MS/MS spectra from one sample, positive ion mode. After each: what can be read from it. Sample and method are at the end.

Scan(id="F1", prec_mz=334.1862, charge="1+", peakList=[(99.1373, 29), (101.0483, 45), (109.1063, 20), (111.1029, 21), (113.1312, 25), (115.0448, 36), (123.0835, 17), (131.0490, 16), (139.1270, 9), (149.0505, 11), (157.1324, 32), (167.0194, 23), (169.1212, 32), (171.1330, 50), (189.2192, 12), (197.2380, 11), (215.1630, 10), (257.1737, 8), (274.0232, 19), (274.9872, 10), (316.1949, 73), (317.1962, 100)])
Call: Ion formula C15H28NO7+; adduct and structure open. This scan alone may not settle the call. Eluted at 152 s.

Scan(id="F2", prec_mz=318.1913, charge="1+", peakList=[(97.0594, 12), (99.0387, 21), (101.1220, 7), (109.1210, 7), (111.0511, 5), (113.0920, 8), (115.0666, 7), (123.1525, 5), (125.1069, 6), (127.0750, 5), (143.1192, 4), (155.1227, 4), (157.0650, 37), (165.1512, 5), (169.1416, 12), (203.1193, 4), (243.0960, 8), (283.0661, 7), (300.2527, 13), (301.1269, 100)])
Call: Ion formula C15H28NO6+; adduct and structure open. This scan alone may not settle the call. Much of the strong signal is not assigned to this ion. Eluted at 152 s.

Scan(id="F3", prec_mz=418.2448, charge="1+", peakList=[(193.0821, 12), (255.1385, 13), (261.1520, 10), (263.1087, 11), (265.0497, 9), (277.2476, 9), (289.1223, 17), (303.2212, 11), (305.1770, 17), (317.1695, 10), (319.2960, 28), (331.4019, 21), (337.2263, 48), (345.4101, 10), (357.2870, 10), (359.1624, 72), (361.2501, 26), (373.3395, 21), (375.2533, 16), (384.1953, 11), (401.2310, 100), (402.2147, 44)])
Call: Tentative composition C20H36NO8+. This scan alone may not settle the call. Much of the strong signal is not assigned to this ion. Eluted at 154 s.

Scan(id="F4", prec_mz=448.2544, charge="1+", peakList=[(95.0850, 12, "C7H11+"), (97.0646, 100, "C6H9O+"), (99.0439, 74, "C5H7O2+"), (101.0596, 28, "C5H9O2+"), (109.0647, 33, "C7H9O+"), (111.0436, 14, "C6H7O2+"), (111.0811, 16, "C7H11O+"), (113.0598, 45, "C6H9O2+"), (115.0753, 80, "C6H11O2+"), (123.0804, 27, "C8H11O+"), (125.0594, 20, "C7H9O2+"), (127.0751, 15, "C7H11O2+"), (131.0705, 37, "C6H11O3+"), (141.0913, 26, "C8H13O2+"), (157.0860, 13, "C8H13O3+"), (165.0916, 12, "C10H13O2+"), (169.0859, 80, "C9H13O3+"), (187.0976, 14, "C9H15O4+"), (284.1004, 10), (318.1872, 13), (359.2599, 16), (429.2605, 12)])
Call: Tentative composition C21H38NO9+. (p = 0.59). Eluted at 154 s.

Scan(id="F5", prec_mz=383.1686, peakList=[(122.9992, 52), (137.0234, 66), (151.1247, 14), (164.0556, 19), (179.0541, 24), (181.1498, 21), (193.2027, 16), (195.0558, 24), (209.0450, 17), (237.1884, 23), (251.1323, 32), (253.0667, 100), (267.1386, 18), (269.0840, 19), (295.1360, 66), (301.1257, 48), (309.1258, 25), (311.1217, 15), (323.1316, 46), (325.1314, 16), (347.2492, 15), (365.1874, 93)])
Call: Tentative composition C17H28NaO8+. This scan alone may not settle the call. Eluted at 155 s.

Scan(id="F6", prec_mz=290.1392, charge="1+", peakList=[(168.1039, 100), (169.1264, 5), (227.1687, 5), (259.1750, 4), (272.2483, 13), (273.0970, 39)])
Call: Ion formula C16H20NO4+; adduct and structure open. This scan alone may not settle the call. Eluted at 157 s.

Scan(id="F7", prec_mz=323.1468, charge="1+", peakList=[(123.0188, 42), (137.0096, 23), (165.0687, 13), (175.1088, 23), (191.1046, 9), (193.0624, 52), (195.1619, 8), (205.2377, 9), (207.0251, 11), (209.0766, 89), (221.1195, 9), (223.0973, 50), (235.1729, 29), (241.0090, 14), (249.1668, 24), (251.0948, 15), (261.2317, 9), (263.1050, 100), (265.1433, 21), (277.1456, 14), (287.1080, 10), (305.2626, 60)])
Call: Tentative composition C15H24NaO6+. This scan alone may not settle the call. Eluted at 158 s.

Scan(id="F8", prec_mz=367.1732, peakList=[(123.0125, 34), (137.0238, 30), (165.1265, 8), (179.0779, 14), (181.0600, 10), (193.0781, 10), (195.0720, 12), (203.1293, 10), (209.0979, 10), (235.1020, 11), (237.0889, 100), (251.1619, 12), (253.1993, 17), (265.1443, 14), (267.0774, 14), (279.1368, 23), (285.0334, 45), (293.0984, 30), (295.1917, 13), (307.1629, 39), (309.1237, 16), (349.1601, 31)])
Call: Tentative composition C17H28NaO7+. This scan alone may not settle the call. Eluted at 158 s.

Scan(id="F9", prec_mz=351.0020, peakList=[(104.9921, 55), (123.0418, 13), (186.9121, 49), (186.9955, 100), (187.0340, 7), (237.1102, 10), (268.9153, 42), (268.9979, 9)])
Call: Likely salt cluster ion: C8H12O8Na5+. This scan alone may not settle the call. (p = 0.85). Eluted at 160 s.

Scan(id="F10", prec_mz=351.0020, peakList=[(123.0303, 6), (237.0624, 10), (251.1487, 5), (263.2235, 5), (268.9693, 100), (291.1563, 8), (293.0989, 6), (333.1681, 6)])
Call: Likely salt cluster ion: C8H12O8Na5+. This scan alone may not settle the call. (p = 0.85). Eluted at 161 s.

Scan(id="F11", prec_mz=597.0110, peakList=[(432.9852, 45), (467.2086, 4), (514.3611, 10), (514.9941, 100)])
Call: Likely salt cluster ion: C14H21O14Na8+. This scan alone may not settle the call. (p = 0.92). Eluted at 161 s.

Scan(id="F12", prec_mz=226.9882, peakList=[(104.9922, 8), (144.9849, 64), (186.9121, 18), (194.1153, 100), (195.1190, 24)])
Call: Likely salt cluster ion: C4H7O5Na4+. This scan alone may not settle the call. (p = 0.95). Eluted at 162 s.

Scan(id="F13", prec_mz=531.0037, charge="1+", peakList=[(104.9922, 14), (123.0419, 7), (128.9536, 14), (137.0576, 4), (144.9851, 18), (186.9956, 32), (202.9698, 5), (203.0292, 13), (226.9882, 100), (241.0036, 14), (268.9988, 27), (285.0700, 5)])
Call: Likely inorganic or metal-containing ion. This scan alone may not settle the call. (p = 0.73). Eluted at 163 s.

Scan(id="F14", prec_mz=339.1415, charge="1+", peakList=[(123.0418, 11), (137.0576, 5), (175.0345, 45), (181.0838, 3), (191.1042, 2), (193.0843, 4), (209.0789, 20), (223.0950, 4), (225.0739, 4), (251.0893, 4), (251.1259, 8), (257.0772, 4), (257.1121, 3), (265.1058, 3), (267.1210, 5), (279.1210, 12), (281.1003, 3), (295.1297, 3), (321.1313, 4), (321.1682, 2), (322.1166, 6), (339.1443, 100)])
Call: Precursor loses C2H4O2 to 279.1210. Eluted at 164 s.

Scan(id="F15", prec_mz=367.1729, charge="1+", peakList=[(121.0625, 4, "C6H10NaO+"), (123.0416, 20, "C5H8NaO2+"), (137.0574, 7, "C6H10NaO2+"), (165.0520, 3, "C7H10NaO3+"), (179.0681, 5, "C8H12NaO3+"), (181.0840, 4, "C8H14NaO3+"), (193.0837, 7, "C9H14NaO3+"), (195.0991, 3, "C9H16NaO3+"), (203.0293, 12), (203.0655, 5), (209.0786, 6, "C9H14NaO4+"), (223.0939, 5, "C10H16NaO4+"), (237.1100, 15, "C11H18NaO4+"), (253.1049, 7, "C11H18NaO5+"), (253.1409, 2, "C12H22NaO4+"), (265.1413, 13, "C13H22NaO4+"), (279.1213, 4, "C13H20NaO5+ loss of C4H8O2"), (279.1573, 9, "C14H24NaO4+ loss of C3H4O3"), (285.0708, 6), (293.1365, 4, "C14H22NaO5+ loss of C3H6O2"), (307.1508, 5, "C15H24NaO5+ loss of C2H4O2"), (367.1740, 100, "C17H28NaO7+ precursor")])
Call: C17H28NaO7+; most likely C17H28O7 as [M+Na]+. No structure assigned. (p = 0.85). Eluted at 166 s.

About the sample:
Instrument: LTQ Velos ETD
Study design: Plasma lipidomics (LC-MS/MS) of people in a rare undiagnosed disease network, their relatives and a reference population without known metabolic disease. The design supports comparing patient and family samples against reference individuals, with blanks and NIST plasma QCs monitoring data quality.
Run details: run type: pooled QC; method: LC-MS/MS lipidomics positive mode
Study: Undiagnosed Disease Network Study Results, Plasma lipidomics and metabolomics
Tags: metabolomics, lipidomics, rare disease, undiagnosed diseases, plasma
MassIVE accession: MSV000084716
